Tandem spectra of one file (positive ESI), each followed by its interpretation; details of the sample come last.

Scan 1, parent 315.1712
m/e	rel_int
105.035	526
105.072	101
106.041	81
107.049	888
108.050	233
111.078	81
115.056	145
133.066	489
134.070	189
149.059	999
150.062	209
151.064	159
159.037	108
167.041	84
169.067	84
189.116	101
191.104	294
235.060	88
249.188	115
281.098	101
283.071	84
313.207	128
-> Tentative composition C18H23N2O3+. It comes off at 3.6 min.
Annotated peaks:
- 107.049 = C7H7O+
- 111.078 = C7H11O+
- 133.066 = C9H9O+
- 149.059 = C9H9O2+
- 191.104 = C12H15O2+

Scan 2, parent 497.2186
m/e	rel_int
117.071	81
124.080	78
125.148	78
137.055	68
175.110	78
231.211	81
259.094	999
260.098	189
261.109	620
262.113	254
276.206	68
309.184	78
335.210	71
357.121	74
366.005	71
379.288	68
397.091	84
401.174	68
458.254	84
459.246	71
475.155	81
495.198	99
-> Tentative composition C26H34NaO8+. This scan alone may not settle the call. It comes off at 4.2 min.
Annotated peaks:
- 117.071 = C9H9+
- 137.055 = C6H10NaO2+
- 231.211 = C17H27+
- 397.091 = C19H18NaO8+

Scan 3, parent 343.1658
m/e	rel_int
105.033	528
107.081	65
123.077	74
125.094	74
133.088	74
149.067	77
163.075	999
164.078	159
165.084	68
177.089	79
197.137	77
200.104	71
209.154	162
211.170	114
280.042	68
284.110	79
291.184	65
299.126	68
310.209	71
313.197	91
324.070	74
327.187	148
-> Tentative composition C19H23N2O4+. It comes off at 3.7 min.
Annotated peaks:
- 105.033 = C7H5O+
- 107.081 = C3H11N2O2+
- 123.077 = C3H11N2O3+
- 125.094 = C8H13O+
- 163.075 = C10H11O2+
- 177.089 = C11H13O2+
- 299.126 = C18H19O4+ (CH4N2 lost)

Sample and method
Organism: Homo sapiens
Instrument: maXis
Sample: material: skin swab
Data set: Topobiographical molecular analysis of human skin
